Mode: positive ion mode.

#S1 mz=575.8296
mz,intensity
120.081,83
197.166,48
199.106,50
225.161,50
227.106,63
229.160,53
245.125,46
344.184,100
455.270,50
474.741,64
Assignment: Fragments with one fitting formula: 120.081 C8H10N+. tR 183 s.

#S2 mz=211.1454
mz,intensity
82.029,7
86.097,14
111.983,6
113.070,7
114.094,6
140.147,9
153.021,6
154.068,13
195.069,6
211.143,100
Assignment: Composition C11H19N2O2+; not identified further. A better scan would help confirm this. tR 183 s.

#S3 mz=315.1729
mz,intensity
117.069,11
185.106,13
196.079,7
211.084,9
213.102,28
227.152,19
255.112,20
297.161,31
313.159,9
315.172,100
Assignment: Precursor loses H2O to 297.161. Fragments with one fitting formula: 117.069 C9H9+. tR 183 s.

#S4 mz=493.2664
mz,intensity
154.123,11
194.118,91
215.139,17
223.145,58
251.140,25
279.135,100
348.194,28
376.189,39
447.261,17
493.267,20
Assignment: C24H37N4O7+; most likely C24H36N4O7 as [M+H]+. No structure assigned. Estimated probability 0.87. tR 184 s.
Peak formulas, by exact mass: m/z 154.123 C9H16NO+; m/z 194.118 C11H16NO2+; m/z 215.139 C10H19N2O3+; m/z 223.145 C12H19N2O2+; m/z 251.140 C13H19N2O3+; m/z 279.135 C14H19N2O4+; m/z 348.194 C23H26NO2+ (loss of CH11N3O5); m/z 447.261 C23H35N4O5+ (loss of CH2O2); m/z 493.267 C24H37N4O7+ (precursor)

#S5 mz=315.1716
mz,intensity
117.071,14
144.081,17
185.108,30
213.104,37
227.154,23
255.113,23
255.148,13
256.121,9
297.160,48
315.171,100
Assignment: Best ion formula, uncertain: C18H23N2O3+. Estimated probability 0.57. tR 184 s.
Peak formulas, by exact mass: m/z 117.071 C9H9+ (loss of C9H14N2O3); m/z 144.081 C10H10N+ (loss of C8H13NO3); m/z 227.154 C15H19N2+ (loss of C3H4O3); m/z 255.113 C15H15N2O2+ (loss of C3H8O); m/z 255.148 C16H19N2O+ (loss of C2H4O2); m/z 256.121 C15H16N2O2+•; m/z 297.160 C18H21N2O2+ (loss of H2O); m/z 315.171 C18H23N2O3+ (precursor)
Chance of each structure for C18H22N2O3 [M+H]+: CC(C)n1ccn(-c2ccccc2C(CC(=O)O)C2CC2)c1=O: 10%; not listed: 90%

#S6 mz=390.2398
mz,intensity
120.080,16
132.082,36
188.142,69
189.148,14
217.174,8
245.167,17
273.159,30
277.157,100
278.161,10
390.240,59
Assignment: Best ion formula, uncertain: C21H32N3O4+. Estimated probability 0.78. tR 184 s.
Peak formulas, by exact mass: m/z 120.080 C8H10N+; m/z 132.082 C9H10N+; m/z 188.142 C13H18N+; m/z 273.159 C16H21N2O2+ (loss of C5H11NO2); m/z 390.240 C21H32N3O4+ (precursor)

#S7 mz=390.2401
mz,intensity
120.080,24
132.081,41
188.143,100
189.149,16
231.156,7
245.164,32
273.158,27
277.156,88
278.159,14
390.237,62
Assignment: Best ion formula, uncertain: C21H32N3O4+. Estimated probability 0.78. tR 184 s.
Peak formulas, by exact mass: m/z 120.080 C8H10N+; m/z 132.081 C9H10N+; m/z 188.143 C13H18N+; m/z 245.164 C15H21N2O+ (loss of C6H11NO3); m/z 273.158 C16H21N2O2+ (loss of C5H11NO2); m/z 390.237 C21H32N3O4+ (precursor)

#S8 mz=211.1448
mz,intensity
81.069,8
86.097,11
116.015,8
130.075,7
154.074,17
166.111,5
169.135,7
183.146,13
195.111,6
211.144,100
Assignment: C11H19N2O2+; most likely C11H18N2O2 as [M+H]+. No structure assigned. Class: Carboxylic acids and derivatives. Estimated probability 0.71. tR 185 s.
Peak formulas, by exact mass: m/z 81.069 C6H9+ (loss of C5H10N2O2); m/z 86.097 C5H12N+ (loss of C6H7NO2); m/z 154.074 C7H10N2O2+•; m/z 166.111 C9H14N2O+•; m/z 195.111 C10H15N2O2+ (loss of CH4); m/z 211.144 C11H19N2O2+ (precursor)
Chance of each structure for C11H18N2O2 [M+H]+: Cyclo(proline-leucine), CC(C)CC1NC(=O)C2CCCN2C1=O: 17%; CCCCC1NC(=O)C2CCCN2C1=O: 4%; not listed: 79%

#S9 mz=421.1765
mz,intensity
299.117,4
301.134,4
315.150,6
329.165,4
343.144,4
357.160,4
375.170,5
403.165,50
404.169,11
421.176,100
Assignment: C24H25N2O5+; most likely C24H24N2O5 as [M+H]+. No structure assigned. A better scan would help confirm this. Estimated probability 0.85. tR 185 s.
Peak formulas, by exact mass: m/z 299.117 C20H15N2O+ (loss of C4H10O4); m/z 301.134 C20H17N2O+ (loss of C4H8O4); m/z 315.150 C21H19N2O+ (loss of C3H6O4); m/z 329.165 C22H21N2O+ (loss of C2H4O4); m/z 343.144 C22H19N2O2+ (loss of C2H6O3); m/z 357.160 C23H21N2O2+ (loss of CH2O2 + H2O); m/z 375.170 C23H23N2O3+ (loss of CH2O2); m/z 403.165 C24H23N2O4+ (loss of H2O); m/z 421.176 C24H25N2O5+ (precursor)

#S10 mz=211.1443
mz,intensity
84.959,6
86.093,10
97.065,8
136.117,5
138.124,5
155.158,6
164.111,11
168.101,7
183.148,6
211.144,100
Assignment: C11H19N2O2+; most likely C11H18N2O2 as [M+H]+. No structure assigned. tR 186 s.

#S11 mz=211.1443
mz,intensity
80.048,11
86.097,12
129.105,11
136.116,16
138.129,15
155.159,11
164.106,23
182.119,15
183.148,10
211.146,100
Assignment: Precursor loses CO to 183.148. Fragments with one fitting formula: 86.097 C5H12N+. tR 187 s.

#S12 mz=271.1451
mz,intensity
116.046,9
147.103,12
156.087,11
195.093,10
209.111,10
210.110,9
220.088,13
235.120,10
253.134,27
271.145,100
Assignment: Composition C16H19N2O2+; not identified further. A better scan would help confirm this. tR 187 s.

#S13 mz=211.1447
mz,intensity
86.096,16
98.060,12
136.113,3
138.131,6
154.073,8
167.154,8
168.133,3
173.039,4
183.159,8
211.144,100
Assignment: C11H19N2O2+; most likely C11H18N2O2 as [M+H]+. No structure assigned. Class: Carboxylic acids and derivatives. Estimated probability 0.82. tR 188 s.
Peak formulas, by exact mass: m/z 86.096 C5H12N+ (loss of C6H7NO2); m/z 98.060 C5H8NO+ (loss of C6H11NO); m/z 154.073 C7H10N2O2+•; m/z 167.154 C10H19N2+ (loss of CO2); m/z 211.144 C11H19N2O2+ (precursor)
Chance of each structure for C11H18N2O2 [M+H]+: Cyclo(proline-leucine), CC(C)CC1NC(=O)C2CCCN2C1=O: 11%; not listed: 89%

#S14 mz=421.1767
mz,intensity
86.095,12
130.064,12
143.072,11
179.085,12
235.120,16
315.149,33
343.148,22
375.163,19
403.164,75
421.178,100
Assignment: C24H25N2O5+; most likely C24H24N2O5 as [M+H]+. No structure assigned. A better scan would help confirm this. Estimated probability 0.86. tR 188 s.
Peak formulas, by exact mass: m/z 86.095 C5H12N+; m/z 130.064 C9H8N+; m/z 143.072 C10H9N+•; m/z 179.085 C14H11+; m/z 235.120 C13H17NO3+•; m/z 315.149 C21H19N2O+ (loss of C3H6O4); m/z 403.164 C24H23N2O4+ (loss of H2O); m/z 421.178 C24H25N2O5+ (precursor)

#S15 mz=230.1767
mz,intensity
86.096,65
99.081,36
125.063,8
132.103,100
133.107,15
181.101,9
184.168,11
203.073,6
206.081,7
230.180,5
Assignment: Best ion formula, uncertain: C12H24NO3+. A better scan would help confirm this. tR 191 s.

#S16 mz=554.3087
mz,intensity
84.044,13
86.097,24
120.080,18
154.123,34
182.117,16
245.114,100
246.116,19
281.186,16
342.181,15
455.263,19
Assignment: Fragments with one fitting formula: 86.097 C5H12N+, 84.044 C4H6NO+. tR 195 s.

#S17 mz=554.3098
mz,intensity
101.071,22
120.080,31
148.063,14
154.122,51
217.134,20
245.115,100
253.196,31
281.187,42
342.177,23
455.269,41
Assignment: Fragments with one fitting formula: 101.071 C4H9N2O+. tR 196 s.

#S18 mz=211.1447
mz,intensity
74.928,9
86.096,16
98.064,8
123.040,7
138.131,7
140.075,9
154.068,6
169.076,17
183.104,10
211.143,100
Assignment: Composition C11H19N2O2+; not identified further. A better scan would help confirm this. tR 199 s.

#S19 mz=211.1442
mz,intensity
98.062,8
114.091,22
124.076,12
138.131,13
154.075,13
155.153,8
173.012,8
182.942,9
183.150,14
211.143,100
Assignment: [M+H]+ of C11H18N2O2; a weak lead is Cyclo(proline-leucine), CC(C)CC1NC(=O)C2CCCN2C1=O or something close to it. tR 202 s.

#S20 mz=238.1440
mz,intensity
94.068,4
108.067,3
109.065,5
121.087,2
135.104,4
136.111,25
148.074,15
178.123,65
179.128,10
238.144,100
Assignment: C13H20NO3+; most likely C13H19NO3 as [M+H]+. No structure assigned. Estimated probability 0.81. tR 202 s.
Peak formulas, by exact mass: m/z 109.065 C7H9O+ (loss of C6H11NO2); m/z 136.111 C9H14N+ (loss of C4H6O3); m/z 148.074 C9H10NO+ (loss of C4H10O2); m/z 178.123 C11H16NO+ (loss of C2H4O2); m/z 238.144 C13H20NO3+ (precursor)

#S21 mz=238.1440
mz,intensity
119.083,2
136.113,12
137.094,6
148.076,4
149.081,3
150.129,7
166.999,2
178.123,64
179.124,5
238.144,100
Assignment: C13H20NO3+; most likely C13H19NO3 as [M+H]+. No structure assigned. A better scan would help confirm this. Estimated probability 0.83. tR 203 s.
Peak formulas, by exact mass: m/z 148.076 C9H10NO+ (loss of C4H10O2); m/z 178.123 C11H16NO+ (loss of C2H4O2); m/z 238.144 C13H20NO3+ (precursor)

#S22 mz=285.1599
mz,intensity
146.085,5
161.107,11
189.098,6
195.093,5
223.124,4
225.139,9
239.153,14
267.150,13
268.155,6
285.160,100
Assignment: C17H21N2O2+; most likely C17H20N2O2 as [M+H]+. No structure assigned. tR 203 s.

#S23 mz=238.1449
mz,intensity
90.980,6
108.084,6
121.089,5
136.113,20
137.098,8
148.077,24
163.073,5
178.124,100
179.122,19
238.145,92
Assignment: Composition C13H20NO3+; not identified further. A better scan would help confirm this. tR 204 s.

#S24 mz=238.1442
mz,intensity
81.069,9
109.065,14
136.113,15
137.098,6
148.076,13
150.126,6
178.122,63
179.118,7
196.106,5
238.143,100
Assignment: C13H20NO3+; most likely C13H19NO3 as [M+H]+. No structure assigned. A better scan would help confirm this. Estimated probability 0.82. tR 206 s.
Peak formulas, by exact mass: m/z 81.069 C6H9+ (loss of C7H11NO3); m/z 109.065 C7H9O+ (loss of C6H11NO2); m/z 148.076 C9H10NO+ (loss of C4H10O2); m/z 150.126 C10H16N+ (loss of C3H4O3); m/z 178.122 C11H16NO+ (loss of C2H4O2); m/z 238.143 C13H20NO3+ (precursor)

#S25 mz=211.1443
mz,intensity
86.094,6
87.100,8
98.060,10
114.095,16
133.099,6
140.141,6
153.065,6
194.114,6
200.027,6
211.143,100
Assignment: C11H19N2O2+; most likely C11H18N2O2 as [M+H]+. No structure assigned. tR 207 s.

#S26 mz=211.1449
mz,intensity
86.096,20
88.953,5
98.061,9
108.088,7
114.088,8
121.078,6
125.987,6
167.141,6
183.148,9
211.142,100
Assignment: [M+H]+ of C11H18N2O2; a weak lead is Cyclo(proline-leucine), CC(C)CC1NC(=O)C2CCCN2C1=O or something close to it. tR 208 s.

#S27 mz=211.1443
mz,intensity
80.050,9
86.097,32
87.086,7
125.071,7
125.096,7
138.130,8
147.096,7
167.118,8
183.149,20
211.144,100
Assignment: [M+H]+ of C11H18N2O2; a weak lead is Cyclo(proline-leucine), CC(C)CC1NC(=O)C2CCCN2C1=O or something close to it. Class: Carboxylic acids and derivatives. Estimated probability 0.57. tR 208 s.
Peak formulas, by exact mass: m/z 80.050 C5H6N+ (loss of C6H13NO2); m/z 86.097 C5H12N+ (loss of C6H7NO2); m/z 125.071 C6H9N2O+ (loss of C5H10O); m/z 125.096 C8H13O+ (loss of C3H6N2O); m/z 167.118 C9H15N2O+ (loss of C2H4O); m/z 183.149 C10H19N2O+ (loss of CO); m/z 211.144 C11H19N2O2+ (precursor)
Chance of each structure for C11H18N2O2 [M+H]+: Cyclo(proline-leucine), CC(C)CC1NC(=O)C2CCCN2C1=O: 57%; not listed: 43%

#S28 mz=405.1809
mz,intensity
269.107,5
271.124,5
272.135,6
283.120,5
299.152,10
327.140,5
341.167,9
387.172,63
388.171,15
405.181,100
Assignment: Best ion formula, uncertain: C24H25N2O4+. Estimated probability 0.57. tR 210 s.
Peak formulas, by exact mass: m/z 269.107 C19H13N2+ (loss of C5H12O4); m/z 299.152 C21H19N2+ (loss of C3H6O4); m/z 387.172 C24H23N2O3+ (loss of H2O); m/z 405.181 C24H25N2O4+ (precursor)

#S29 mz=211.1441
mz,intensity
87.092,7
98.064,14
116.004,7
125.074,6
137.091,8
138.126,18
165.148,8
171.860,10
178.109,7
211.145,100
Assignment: Composition C11H19N2O2+; not identified further. tR 214 s.

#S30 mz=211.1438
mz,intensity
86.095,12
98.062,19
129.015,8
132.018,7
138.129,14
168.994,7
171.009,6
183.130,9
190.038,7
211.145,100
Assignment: C11H19N2O2+; most likely C11H18N2O2 as [M+H]+. No structure assigned. tR 215 s.

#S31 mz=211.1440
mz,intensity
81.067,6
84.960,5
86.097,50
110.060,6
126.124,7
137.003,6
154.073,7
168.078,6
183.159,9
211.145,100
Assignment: C11H19N2O2+; most likely C11H18N2O2 as [M+H]+. No structure assigned. Estimated probability 0.85. tR 217 s.
Peak formulas, by exact mass: m/z 86.097 C5H12N+ (loss of C6H7NO2); m/z 110.060 C6H8NO+ (loss of C5H11NO); m/z 154.073 C7H10N2O2+•; m/z 211.145 C11H19N2O2+ (precursor)

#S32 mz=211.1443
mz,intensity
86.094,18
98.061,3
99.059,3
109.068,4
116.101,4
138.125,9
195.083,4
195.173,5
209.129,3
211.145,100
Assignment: Composition C11H19N2O2+; not identified further. A better scan would help confirm this. tR 217 s.

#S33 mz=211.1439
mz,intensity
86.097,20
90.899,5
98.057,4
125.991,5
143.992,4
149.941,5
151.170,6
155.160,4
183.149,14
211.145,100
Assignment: C11H19N2O2+; most likely C11H18N2O2 as [M+H]+. No structure assigned. tR 219 s.

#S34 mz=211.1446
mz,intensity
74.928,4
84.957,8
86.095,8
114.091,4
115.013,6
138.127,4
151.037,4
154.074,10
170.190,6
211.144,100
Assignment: [M+H]+ of C11H18N2O2; a weak lead is Cyclo(proline-leucine), CC(C)CC1NC(=O)C2CCCN2C1=O or something close to it. tR 220 s.

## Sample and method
Species named by the depositors: Homo sapiens
MS platform: maXis
Medium: tryptic soy broth
Extract: SPE, 100% methanol elution
Strain: Klebsiella oxytoca MIT 10-5250
Setting: aerobic
Method: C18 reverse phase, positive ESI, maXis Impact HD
Material: culture supernatant
Title: HMP cultures full set
